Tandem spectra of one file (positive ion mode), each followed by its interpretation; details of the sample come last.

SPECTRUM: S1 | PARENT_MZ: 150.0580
84.047 | 3.51
84.958 | 2.02
102.056 | 15.23
103.093 | 2.09
104.053 | 58.01 <C4H10NS+>
105.057 | 5.60
131.050 | 7.02
133.000 | 1.94
133.031 | 32.71 <C5H9O2S+>
150.058 | 100.00 <C5H12NO2S+ precursor>
Result: Likely Methionine, CSCCC(N)C(=O)O (C5H11NO2S, [M+H]+). Likely class: Carboxylic acids and derivatives. A better scan would help confirm this. Confidence 0.84. Retention 21 s.
Structure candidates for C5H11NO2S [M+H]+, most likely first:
  Methionine, CSCCC(N)C(=O)O: 0.84
  other: 0.16

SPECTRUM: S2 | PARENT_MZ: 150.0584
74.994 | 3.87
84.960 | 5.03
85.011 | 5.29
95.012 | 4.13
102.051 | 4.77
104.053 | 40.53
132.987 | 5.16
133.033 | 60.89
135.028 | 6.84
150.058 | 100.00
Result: The ion is C5H12NO2S+. A better scan would help confirm this. Retention 21 s.

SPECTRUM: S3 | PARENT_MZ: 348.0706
97.029 | 4.77 <C5H5O2+>
136.062 | 100.00 <C5H6N5+ protonated adenine>
137.047 | 27.00
307.086 | 3.63
348.069 | 42.80 <C10H15N5O7P+ precursor>
Result: Likely adenosine 5'-monophosphate, Nc1ncnc2c1ncn2C1OC(COP(=O)(O)O)C(O)C1O (C10H14N5O7P, [M+H]+). Likely class: Purine nucleotides. Confidence 0.80. Retention 22 s.
Structure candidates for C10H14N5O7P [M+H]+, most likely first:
  adenosine 5'-monophosphate, Nc1ncnc2c1ncn2C1OC(COP(=O)(O)O)C(O)C1O: 0.80
  3'-AMP, Nc1ncnc2c1ncn2C1OC(CO)C(OP(=O)(O)O)C1O: 0.03
  other: 0.17

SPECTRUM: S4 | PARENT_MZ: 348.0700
119.033 | 4.67 <C4H7O4+>
136.061 | 100.00
137.050 | 17.29
268.101 | 6.54
307.083 | 11.79
308.079 | 3.38
348.067 | 56.64 <C10H15N5O7P+ precursor>
Result: Tentatively adenosine 5'-monophosphate, Nc1ncnc2c1ncn2C1OC(COP(=O)(O)O)C(O)C1O or a related isomer (C10H14N5O7P, [M+H]+). Likely class: Purine nucleotides. Confidence 0.56. Retention 22 s.
Structure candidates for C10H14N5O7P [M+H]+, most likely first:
  2'-Adenylic acid, Nc1ncnc2c1ncn2C1OC(CO)C(O)C1OP(=O)(O)O: 0.25
  adenosine 5'-monophosphate, Nc1ncnc2c1ncn2C1OC(COP(=O)(O)O)C(O)C1O: 0.06
  3'-AMP, Nc1ncnc2c1ncn2C1OC(CO)C(OP(=O)(O)O)C1O: 0.06
  Alpha-adenosine monophosphate, Nc1ncnc2ncn(C3OC(COP(=O)(O)O)C(O)C3O)c12: 0.04
  N=c1ncn(C2OC(COP(=O)(O)O)C(O)C2O)c2nc[nH]c12: 0.04
  other: 0.55

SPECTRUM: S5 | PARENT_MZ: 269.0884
132.078 | 9.28
136.061 | 38.92 <C4H10NO4+>
137.046 | 100.00 <C5H5N4O+ (*n1cnc2c(=O)nc[nH]c21)>
138.046 | 6.38
Result: Likely Inosine, O=c1nc[nH]c2c1ncn2C1OC(CO)C(O)C1O (C10H12N4O5, [M+H]+). Likely class: Purine nucleosides. Confidence 0.88. Retention 23 s.
Structure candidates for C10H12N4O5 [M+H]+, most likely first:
  Inosine, O=c1nc[nH]c2c1ncn2C1OC(CO)C(O)C1O: 0.88
  other: 0.12

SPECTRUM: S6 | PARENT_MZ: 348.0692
136.062 | 100.00 <C5H6N5+ protonated adenine>
137.045 | 23.80 <C5H5N4O+>
137.064 | 6.85
138.050 | 3.80
307.081 | 3.61
348.072 | 42.63 <C10H15N5O7P+ precursor>
Result: Likely adenosine 5'-monophosphate, Nc1ncnc2c1ncn2C1OC(COP(=O)(O)O)C(O)C1O (C10H14N5O7P, [M+H]+). Likely class: Purine nucleotides. Confidence 0.78. Retention 24 s.
Structure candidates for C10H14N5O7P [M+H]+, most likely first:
  adenosine 5'-monophosphate, Nc1ncnc2c1ncn2C1OC(COP(=O)(O)O)C(O)C1O: 0.78
  3'-AMP, Nc1ncnc2c1ncn2C1OC(CO)C(OP(=O)(O)O)C1O: 0.03
  other: 0.19

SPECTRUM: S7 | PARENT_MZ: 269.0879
118.086 | 4.50
136.062 | 69.14 <C7H8N2O+•>
137.045 | 100.00 <C5H5N4O+ (*n1cnc2c(=O)nc[nH]c21)>
138.051 | 7.37
222.970 | 3.03
Result: Likely Inosine, O=c1nc[nH]c2c1ncn2C1OC(CO)C(O)C1O (C10H12N4O5, [M+H]+). Likely class: Purine nucleosides. Confidence 0.71. Retention 24 s.
Structure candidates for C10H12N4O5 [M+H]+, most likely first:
  Inosine, O=c1nc[nH]c2c1ncn2C1OC(CO)C(O)C1O: 0.71
  Allopurinol riboside, OCC1OC(n2ncc3c(O)ncnc32)C(O)C1O: 0.18
  other: 0.11

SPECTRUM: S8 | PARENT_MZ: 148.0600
77.006 | 7.08
84.043 | 23.96 <C4H6NO+>
85.030 | 5.63
87.025 | 5.63
102.058 | 17.79
102.093 | 4.90
125.013 | 6.35
130.050 | 100.00 <C5H8NO3+>
130.092 | 5.81
148.060 | 88.38 <C5H10NO4+ precursor>
Result: [M+H]+ of C5H9NO4; best candidate, uncertain: glutamic acid, NC(CCC(=O)O)C(=O)O. A better scan would help confirm this. Confidence 0.60. Retention 26 s.
Structure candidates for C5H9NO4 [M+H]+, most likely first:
  glutamic acid, NC(CCC(=O)O)C(=O)O: 0.60
  other: 0.40

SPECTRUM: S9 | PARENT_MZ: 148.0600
84.046 | 27.86
84.961 | 8.86
102.055 | 12.12 <C4H8NO2+>
102.972 | 4.34
103.058 | 4.52
130.050 | 57.13 <C5H8NO3+>
130.086 | 4.88
131.055 | 15.37
138.989 | 4.34
148.060 | 100.00 <C5H10NO4+ precursor>
Result: Likely glutamic acid, NC(CCC(=O)O)C(=O)O (C5H9NO4, [M+H]+). Likely class: Carboxylic acids and derivatives. A better scan would help confirm this. Confidence 0.86. Retention 27 s.
Structure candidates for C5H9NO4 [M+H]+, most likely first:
  glutamic acid, NC(CCC(=O)O)C(=O)O: 0.86
  other: 0.14

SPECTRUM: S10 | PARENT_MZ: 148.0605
84.044 | 42.99 <C4H6NO+>
84.081 | 12.50
84.961 | 10.75
88.954 | 14.25
102.053 | 17.75
106.999 | 8.00
108.047 | 8.50
130.022 | 6.25
130.050 | 81.25 <C5H8NO3+>
148.060 | 100.00 <C5H10NO4+ precursor>
Result: [M+H]+ of C5H9NO4; best candidate, uncertain: glutamic acid, NC(CCC(=O)O)C(=O)O. Likely class: Carboxylic acids and derivatives. A better scan would help confirm this. Confidence 0.62. Retention 29 s.
Structure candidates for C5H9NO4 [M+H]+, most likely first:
  glutamic acid, NC(CCC(=O)O)C(=O)O: 0.62
  other: 0.38

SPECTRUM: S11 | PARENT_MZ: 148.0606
84.045 | 34.20 <C4H6NO+>
84.959 | 11.61
89.035 | 3.87
98.017 | 6.35
102.055 | 23.84 <C4H8NO2+>
130.051 | 61.47 <C5H8NO3+>
130.085 | 7.59
131.049 | 3.71
140.022 | 4.64
148.061 | 100.00 <C5H10NO4+ precursor>
Result: Likely glutamic acid, NC(CCC(=O)O)C(=O)O (C5H9NO4, [M+H]+). Likely class: Carboxylic acids and derivatives. A better scan would help confirm this. Confidence 0.87. Retention 30 s.
Structure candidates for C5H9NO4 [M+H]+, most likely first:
  glutamic acid, NC(CCC(=O)O)C(=O)O: 0.87
  other: 0.13

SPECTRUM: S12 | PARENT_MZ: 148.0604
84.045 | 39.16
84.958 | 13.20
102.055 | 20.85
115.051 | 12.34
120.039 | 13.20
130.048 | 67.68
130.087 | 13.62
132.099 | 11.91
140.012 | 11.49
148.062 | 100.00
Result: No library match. No confident formula. Precursor loses CH2O2 to 102.055, CH2O2 + H2O to 84.045. Small ions: 102.055 C4H8NO2+, 84.045 C4H6NO+. Commonly read as 84.045 (glutamate or glutamine fragment), though other structures fit. Retention 31 s.

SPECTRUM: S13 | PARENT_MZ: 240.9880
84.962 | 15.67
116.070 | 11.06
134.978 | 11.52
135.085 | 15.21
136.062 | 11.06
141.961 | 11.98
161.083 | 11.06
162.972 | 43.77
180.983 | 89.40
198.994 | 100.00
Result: Reads as inorganic or metal-containing ion. Confidence 0.80. Retention 31 s.

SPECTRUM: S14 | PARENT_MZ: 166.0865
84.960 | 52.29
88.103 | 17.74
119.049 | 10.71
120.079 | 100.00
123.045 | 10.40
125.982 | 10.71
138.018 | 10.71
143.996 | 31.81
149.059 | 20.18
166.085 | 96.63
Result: The ion is C9H12NO2+. Retention 32 s.

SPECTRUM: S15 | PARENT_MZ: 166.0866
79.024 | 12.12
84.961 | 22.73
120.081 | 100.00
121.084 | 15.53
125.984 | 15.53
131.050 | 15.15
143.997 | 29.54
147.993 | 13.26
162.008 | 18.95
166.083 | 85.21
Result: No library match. Candidate ion formulas, none certain: C9H12NO2+ (32% of fragment height). The first would be C9H11NO2 as [M+H]+. If C9H12NO2+: fragments: 131.050 C9H7O+, 120.081 C8H10N+. Precursor loses H2O + NH3 to 131.050, CH2O2 to 120.081. Retention 33 s.

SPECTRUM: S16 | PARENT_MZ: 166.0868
79.022 | 5.91
84.949 | 9.51
84.963 | 7.71
120.080 | 100.00 <C8H10N+ phenylalanine immonium>
121.084 | 12.34
123.044 | 14.39 <C7H7O2+>
125.986 | 7.45
133.979 | 8.23
143.994 | 16.97
166.086 | 81.74 <C9H12NO2+ precursor>
Result: Likely Phenylalanine, NC(Cc1ccccc1)C(=O)O (C9H11NO2, [M+H]+). A better scan would help confirm this. Confidence 0.89. Retention 34 s.
Structure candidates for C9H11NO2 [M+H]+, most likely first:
  Phenylalanine, NC(Cc1ccccc1)C(=O)O: 0.89
  other: 0.11

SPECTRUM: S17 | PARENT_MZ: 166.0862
84.959 | 13.65
103.060 | 6.42
120.081 | 100.00 <C8H10N+ phenylalanine immonium>
123.047 | 6.58
123.964 | 8.51
125.982 | 6.10
131.049 | 5.46 <C9H7O+>
143.995 | 15.89
162.006 | 7.70
166.085 | 50.24 <C9H12NO2+ precursor>
Result: Likely Phenylalanine, NC(Cc1ccccc1)C(=O)O (C9H11NO2, [M+H]+). A better scan would help confirm this. Confidence 0.82. Retention 35 s.
Structure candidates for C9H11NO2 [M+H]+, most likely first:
  Phenylalanine, NC(Cc1ccccc1)C(=O)O: 0.82
  other: 0.18

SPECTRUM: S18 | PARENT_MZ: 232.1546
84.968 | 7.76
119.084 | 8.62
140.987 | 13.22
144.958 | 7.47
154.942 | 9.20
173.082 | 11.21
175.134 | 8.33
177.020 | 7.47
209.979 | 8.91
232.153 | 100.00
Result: Best ion formula, uncertain: C11H22NO4+. A better scan would help confirm this. Retention 35 s.

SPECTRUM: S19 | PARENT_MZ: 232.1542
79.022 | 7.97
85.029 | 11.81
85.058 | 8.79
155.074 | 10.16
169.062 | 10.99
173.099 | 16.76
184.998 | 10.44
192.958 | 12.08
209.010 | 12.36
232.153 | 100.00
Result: The ion is C11H22NO4+. A better scan would help confirm this. Retention 39 s.

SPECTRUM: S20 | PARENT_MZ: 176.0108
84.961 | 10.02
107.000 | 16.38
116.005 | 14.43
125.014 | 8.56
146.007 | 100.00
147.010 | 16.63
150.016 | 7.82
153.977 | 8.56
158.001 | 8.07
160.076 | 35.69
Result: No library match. No confident formula. Retention 40 s.

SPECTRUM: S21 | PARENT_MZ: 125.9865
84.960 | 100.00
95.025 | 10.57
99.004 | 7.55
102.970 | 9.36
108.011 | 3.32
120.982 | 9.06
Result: Probably not a sample metabolite as such: calcium adduct ion, CaC3H4NO2+. Confidence 0.65. Retention 44 s.

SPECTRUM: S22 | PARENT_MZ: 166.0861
84.961 | 6.43
120.081 | 100.00 <C8H10N+ phenylalanine immonium>
121.084 | 10.13
125.984 | 3.84
131.052 | 6.28
143.996 | 6.06
149.057 | 3.70
162.010 | 5.54
166.087 | 98.14 <C9H12NO2+ precursor>
Result: [M+H]+ of C9H11NO2: Phenylalanine, NC(Cc1ccccc1)C(=O)O. Likely class: Carboxylic acids and derivatives. A better scan would help confirm this. Confidence 0.90. Retention 45 s.
Structure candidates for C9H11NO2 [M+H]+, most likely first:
  Phenylalanine, NC(Cc1ccccc1)C(=O)O: 0.90
  other: 0.10

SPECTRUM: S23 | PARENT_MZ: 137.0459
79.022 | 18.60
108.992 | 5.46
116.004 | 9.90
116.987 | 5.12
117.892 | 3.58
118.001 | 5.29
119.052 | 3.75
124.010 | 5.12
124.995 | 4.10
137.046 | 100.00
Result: Likely formula C5H4N4O ([M+H]+, ion C5H5N4O+). Retention 45 s.

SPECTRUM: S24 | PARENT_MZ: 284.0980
117.975 | 9.02
118.920 | 9.02
152.058 | 100.00 <C7H8N2O2+•>
153.057 | 18.04
180.988 | 9.40
182.068 | 10.15
190.991 | 10.15
201.018 | 10.53
242.948 | 9.77
282.221 | 9.77
Result: Best ion formula, uncertain: C10H14N5O5+. Confidence 0.90. Retention 45 s.
Structure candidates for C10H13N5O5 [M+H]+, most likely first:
  Crotonoside, Nc1nc(O)nc2c1ncn2C1OC(CO)C(O)C1O: 0.13
  other: 0.87

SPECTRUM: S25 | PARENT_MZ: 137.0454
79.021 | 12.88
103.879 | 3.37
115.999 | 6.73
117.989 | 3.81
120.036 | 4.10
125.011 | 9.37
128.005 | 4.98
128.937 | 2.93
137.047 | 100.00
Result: Best ion formula, uncertain: C5H5N4O+. A better scan would help confirm this. Retention 46 s.

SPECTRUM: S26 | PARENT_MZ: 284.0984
90.980 | 9.27
135.032 | 11.80
136.064 | 9.55
152.058 | 100.00 <C7H8N2O2+•>
153.051 | 19.67 <C3H9N2O5+>
172.960 | 9.55
180.979 | 8.71
212.964 | 8.71
215.058 | 8.43
284.103 | 15.73
Result: The ion is C10H14N5O5+. A better scan would help confirm this. Confidence 0.94. Retention 48 s.

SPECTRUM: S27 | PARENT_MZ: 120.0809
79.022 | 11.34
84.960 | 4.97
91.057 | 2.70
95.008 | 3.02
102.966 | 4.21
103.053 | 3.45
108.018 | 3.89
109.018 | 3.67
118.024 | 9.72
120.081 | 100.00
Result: The ion is C8H10N+. A better scan would help confirm this. Retention 49 s.

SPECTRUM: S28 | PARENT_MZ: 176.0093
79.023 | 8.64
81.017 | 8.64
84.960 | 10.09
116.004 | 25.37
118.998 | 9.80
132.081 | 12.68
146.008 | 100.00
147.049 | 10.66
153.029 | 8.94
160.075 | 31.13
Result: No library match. No confident formula. Retention 50 s.

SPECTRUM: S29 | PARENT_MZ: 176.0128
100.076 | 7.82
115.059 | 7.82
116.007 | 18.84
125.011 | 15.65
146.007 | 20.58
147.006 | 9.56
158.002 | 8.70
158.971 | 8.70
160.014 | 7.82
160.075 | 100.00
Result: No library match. No confident formula. Retention 59 s.

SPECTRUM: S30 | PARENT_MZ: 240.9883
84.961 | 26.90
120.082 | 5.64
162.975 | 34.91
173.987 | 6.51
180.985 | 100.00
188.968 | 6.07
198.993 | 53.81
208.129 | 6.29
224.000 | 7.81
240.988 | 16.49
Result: Reads as inorganic or metal-containing ion. Confidence 0.80. Retention 61 s.

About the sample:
Species: Mus musculus
Mass spectrometer: maXis
Project: CalTech murine model autism study
